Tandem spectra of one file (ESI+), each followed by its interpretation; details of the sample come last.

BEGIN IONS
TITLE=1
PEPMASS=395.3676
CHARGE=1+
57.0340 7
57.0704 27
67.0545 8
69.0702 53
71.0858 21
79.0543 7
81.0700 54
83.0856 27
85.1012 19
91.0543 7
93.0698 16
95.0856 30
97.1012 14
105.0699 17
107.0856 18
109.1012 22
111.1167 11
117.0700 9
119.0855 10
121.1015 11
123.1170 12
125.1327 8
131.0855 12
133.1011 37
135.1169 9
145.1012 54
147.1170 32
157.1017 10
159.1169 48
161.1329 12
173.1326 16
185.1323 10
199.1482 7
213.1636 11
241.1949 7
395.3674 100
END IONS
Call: Likely formula C29H50O2 ([M+H-2H2O]+, ion C29H47+). Likely class: Steroids and steroid derivatives. Estimated probability 0.86. Retention time: 6.9 min.

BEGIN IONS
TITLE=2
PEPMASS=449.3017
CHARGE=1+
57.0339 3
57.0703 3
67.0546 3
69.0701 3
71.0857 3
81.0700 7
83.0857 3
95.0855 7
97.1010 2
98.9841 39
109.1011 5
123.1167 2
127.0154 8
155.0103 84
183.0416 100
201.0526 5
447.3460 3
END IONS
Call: A weak lead: LPA O-20:2, C23H45O6P, [M+H]+. A better scan would help confirm this. Estimated probability 0.56. Retention time: 6.8 min.

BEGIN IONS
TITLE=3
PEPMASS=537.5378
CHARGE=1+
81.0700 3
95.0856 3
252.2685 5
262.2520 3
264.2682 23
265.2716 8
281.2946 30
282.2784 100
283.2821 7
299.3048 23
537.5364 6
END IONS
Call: Ion formula probably C34H69N2O2+. Estimated probability 0.63. Retention time: 6.9 min.
Possible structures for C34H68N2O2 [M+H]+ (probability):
N-[2-(hexadecanoylamino)ethyl]hexadecanamide, CCCCCCCCCCCCCCCC(=O)NCCNC(=O)CCCCCCCCCCCCCCC, p=26%
N-(2-aminoethyl)-N-hexadecanoylhexadecanamide, CCCCCCCCCCCCCCCC(=O)N(CCN)C(=O)CCCCCCCCCCCCCCC, p=4%
something else, p=70%

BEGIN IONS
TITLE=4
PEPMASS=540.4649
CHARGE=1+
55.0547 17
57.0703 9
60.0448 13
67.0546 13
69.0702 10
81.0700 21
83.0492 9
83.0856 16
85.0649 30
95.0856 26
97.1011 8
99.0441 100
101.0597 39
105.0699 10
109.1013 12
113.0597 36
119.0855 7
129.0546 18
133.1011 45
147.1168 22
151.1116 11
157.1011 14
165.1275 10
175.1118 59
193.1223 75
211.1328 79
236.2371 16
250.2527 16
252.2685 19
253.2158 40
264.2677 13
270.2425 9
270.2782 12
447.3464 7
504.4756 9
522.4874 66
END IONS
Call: Ion formula probably C32H62NO5+. A better scan would help confirm this. Estimated probability 0.68. Retention time: 6.6 min.
Possible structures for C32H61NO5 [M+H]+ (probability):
CC(C)CCCCCCCCCCCC(=O)OC(CCCCCCCCCC(C)C)CC(=O)NCC(=O)O, p=23%
2-(8-pentadecanoyloxypentadecanoylamino)acetic acid, CCCCCCCCCCCCCCC(=O)OC(CCCCCCC)CCCCCCC(=O)NCC(=O)O, p=4%
something else, p=73%

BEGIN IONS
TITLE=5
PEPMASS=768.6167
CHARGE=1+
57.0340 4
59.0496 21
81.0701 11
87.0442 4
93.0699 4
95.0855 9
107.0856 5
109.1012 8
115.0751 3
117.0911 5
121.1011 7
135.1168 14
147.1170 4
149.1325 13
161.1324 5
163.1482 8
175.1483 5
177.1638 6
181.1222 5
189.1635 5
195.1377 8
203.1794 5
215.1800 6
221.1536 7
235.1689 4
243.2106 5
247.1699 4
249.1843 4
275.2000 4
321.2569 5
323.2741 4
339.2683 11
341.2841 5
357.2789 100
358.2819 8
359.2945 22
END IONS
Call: Tentatively CC(CCC(=O)O)C1CCC2C3CCC4CC(OC(=O)CCC(C)C5CCC6C7C(O)CC8CC(O)CCC8(C)C7CCC56C)CCC4(C)C3CCC12C or a related isomer (C48H78O6, [M+NH4]+). Likely class: Steroids and steroid derivatives. Estimated probability 0.52. Retention time: 6.9 min.
Possible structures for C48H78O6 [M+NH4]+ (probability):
CC(CCC(=O)O)C1CCC2C3CCC4CC(OC(=O)CCC(C)C5CCC6C7C(O)CC8CC(O)CCC8(C)C7CCC56C)CCC4(C)C3CCC12C, p=6%
CC(CCC(=O)O)C1CCC2C3CCC4CC(OC(=O)CCC(C)C5CCC6C7CC(O)C8CC(O)CCC8(C)C7CCC56C)CCC4(C)C3CCC12C, p=5%
CC(CCC(=O)OC1CCC2(C)C(C1)CC(O)C1C2CCC2(C)C(C(C)CCC(=O)O)CCC12)C1CCC2C3C(O)CC4CCCCC4(C)C3CCC12C, p=4%
something else, p=85%

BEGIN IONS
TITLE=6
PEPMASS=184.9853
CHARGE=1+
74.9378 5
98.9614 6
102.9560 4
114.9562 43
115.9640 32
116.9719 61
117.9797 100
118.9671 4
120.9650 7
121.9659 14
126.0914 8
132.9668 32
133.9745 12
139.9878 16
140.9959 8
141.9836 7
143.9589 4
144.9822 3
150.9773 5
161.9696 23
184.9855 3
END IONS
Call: Reads as inorganic or metal-containing ion. Estimated probability 0.80. Retention time: 7.0 min.

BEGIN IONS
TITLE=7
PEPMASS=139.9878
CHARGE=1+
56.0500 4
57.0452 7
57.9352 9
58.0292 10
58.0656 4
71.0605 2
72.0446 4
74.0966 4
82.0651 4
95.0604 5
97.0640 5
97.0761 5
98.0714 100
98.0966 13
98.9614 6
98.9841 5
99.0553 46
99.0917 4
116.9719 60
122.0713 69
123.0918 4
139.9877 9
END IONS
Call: Reads as inorganic or metal-containing ion. A better scan would help confirm this. Estimated probability 0.78. Retention time: 7.0 min.

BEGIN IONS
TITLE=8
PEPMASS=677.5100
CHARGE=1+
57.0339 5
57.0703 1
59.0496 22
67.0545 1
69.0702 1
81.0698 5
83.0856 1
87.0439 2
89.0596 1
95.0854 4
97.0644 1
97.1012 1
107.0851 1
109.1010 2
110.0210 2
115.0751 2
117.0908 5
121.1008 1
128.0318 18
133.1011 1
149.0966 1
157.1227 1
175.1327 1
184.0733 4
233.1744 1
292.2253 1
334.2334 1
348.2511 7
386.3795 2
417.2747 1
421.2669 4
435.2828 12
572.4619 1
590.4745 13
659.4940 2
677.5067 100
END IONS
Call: Tentatively CC(C)CCCCCCCCCCCC(=O)OC(CCCCCCCCCCCC(C)C)CC(=O)NCC(=O)NC(CO)C(=O)O or a related isomer (C37H70N2O7, [M+Na]+). Estimated probability 0.50. Retention time: 7.0 min.
Possible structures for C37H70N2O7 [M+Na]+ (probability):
CC(C)CCCCCCCCCCCC(=O)OC(CCCCCCCCCCCC(C)C)CC(=O)NCC(=O)NC(CO)C(=O)O, p=34%
NAGlySer 15:0/17:0, CCCCCCCCCCCCCCC(=O)OC(CCCCCCCC)CCCCCCCC(=O)NCC(=O)NC(CO)C(=O)O, p=8%
CCCC(C)CCCCCCCCCC(CC(=O)NCC(=O)NC(CO)C(=O)O)OC(=O)CCCCCCCCCCCC(C)C, p=4%
something else, p=54%

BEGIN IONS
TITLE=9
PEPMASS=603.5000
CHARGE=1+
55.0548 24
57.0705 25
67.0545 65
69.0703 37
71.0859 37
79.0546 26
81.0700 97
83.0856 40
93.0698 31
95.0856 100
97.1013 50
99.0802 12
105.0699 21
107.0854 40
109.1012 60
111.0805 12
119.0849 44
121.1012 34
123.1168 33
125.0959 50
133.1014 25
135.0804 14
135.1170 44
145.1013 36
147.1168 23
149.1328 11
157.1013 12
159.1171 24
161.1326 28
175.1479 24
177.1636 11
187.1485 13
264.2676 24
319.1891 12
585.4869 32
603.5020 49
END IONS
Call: Losses from the precursor: H2O to 585.4869. Ion formula probably C38H67O5+. Estimated probability 0.78. Retention time: 6.6 min.

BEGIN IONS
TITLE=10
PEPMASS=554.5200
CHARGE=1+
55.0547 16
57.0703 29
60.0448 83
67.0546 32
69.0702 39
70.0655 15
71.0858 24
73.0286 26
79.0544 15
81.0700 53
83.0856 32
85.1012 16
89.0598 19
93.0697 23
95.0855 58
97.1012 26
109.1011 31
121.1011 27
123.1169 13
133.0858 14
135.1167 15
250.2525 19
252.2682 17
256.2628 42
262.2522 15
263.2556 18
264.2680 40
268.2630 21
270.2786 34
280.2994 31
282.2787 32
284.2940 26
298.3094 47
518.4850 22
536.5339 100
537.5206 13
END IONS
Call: By mass alone: 95.0855 C7H11+, 81.0700 C6H9+, 60.0448 C2H6NO+. Retention time: 6.7 min.

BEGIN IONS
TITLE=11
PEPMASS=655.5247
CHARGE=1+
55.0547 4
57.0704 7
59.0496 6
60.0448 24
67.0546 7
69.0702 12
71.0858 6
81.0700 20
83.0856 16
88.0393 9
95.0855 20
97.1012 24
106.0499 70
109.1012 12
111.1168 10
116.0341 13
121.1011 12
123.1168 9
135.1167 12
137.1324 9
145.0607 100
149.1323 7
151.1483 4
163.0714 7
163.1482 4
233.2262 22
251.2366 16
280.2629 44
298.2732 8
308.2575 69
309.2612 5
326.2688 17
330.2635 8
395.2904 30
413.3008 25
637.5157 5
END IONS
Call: Likely formula C37H70N2O7 ([M+H]+, ion C37H71N2O7+). Estimated probability 1.00. Retention time: 6.9 min.
Possible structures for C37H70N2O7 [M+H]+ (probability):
CC(C)CCCCCCCCCCCC(=O)OC(CCCCCCCCCCCC(C)C)CC(=O)NCC(=O)NC(CO)C(=O)O, p=30%
NAGlySer 15:0/17:0, CCCCCCCCCCCCCCC(=O)OC(CCCCCCCC)CCCCCCCC(=O)NCC(=O)NC(CO)C(=O)O, p=3%
something else, p=67%

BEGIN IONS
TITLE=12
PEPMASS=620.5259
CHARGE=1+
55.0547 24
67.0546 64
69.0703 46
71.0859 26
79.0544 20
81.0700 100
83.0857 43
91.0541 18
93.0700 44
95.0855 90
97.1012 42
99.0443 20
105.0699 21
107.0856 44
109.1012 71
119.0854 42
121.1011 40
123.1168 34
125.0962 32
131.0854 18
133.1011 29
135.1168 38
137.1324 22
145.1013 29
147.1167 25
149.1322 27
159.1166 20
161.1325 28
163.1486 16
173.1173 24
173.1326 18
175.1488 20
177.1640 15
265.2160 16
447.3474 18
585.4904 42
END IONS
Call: Losses from the precursor: H2O + NH3 to 585.4904. Ion formula probably C38H70NO5+. Estimated probability 0.53. Retention time: 6.7 min.

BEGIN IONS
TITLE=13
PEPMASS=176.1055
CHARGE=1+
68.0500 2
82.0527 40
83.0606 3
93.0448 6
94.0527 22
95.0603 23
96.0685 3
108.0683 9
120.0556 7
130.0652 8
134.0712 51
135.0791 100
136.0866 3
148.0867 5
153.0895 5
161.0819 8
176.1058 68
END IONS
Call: By mass alone: 130.0652 C9H8N+. Retention time: 7.0 min.

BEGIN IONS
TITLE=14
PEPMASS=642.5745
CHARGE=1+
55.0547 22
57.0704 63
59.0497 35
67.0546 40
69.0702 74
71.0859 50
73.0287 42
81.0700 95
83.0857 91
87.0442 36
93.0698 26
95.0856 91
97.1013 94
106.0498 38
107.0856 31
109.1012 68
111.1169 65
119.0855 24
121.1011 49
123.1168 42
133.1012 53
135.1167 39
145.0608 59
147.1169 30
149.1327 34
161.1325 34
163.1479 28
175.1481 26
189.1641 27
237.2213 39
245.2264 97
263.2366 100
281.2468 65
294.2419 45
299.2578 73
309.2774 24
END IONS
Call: By mass alone: 97.1013 C7H13+, 83.0857 C6H11+, 81.0700 C6H9+. Candidate ion formulas, none certain: C37H76N3O5+ (score 0.11, explains 100%). Retention time: 6.8 min.

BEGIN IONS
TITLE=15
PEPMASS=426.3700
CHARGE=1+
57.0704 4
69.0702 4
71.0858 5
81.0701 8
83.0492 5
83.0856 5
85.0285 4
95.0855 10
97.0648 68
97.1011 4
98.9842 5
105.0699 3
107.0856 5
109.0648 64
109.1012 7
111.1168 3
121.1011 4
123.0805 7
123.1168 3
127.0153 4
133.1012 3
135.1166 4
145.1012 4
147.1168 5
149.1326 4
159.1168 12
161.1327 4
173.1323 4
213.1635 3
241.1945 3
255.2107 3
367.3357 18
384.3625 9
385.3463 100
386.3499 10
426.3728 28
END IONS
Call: By mass alone: 159.1168 C12H15+, 95.0855 C7H11+, 81.0701 C6H9+. Candidate ion formulas, none certain: C29H48NO+ (score 0.17, explains 89%). Retention time: 6.9 min.

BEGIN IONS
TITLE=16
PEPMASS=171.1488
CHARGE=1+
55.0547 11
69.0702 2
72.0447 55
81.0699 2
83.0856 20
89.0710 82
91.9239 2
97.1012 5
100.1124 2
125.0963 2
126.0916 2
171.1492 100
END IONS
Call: Likely formula C9H18N2O ([M+H]+, ion C9H19N2O+). Estimated probability 0.89. Retention time: 6.9 min.
Possible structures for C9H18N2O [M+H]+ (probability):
3-Cyclohexyl-1,1-dimethylurea, CN(C)C(=O)NC1CCCCC1, p=28%
something else, p=72%

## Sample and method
Source: Homo sapiens
Acquired on: Q Exactive
Preparation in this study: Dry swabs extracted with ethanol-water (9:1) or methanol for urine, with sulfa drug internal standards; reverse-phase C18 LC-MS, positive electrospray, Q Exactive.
Material: feces
Method: C18 positive ESI, Q Exactive
Clinical group: healthy
Extract: ethanol-water (9:1)
Data set: Amerindians UrbanizationGradient
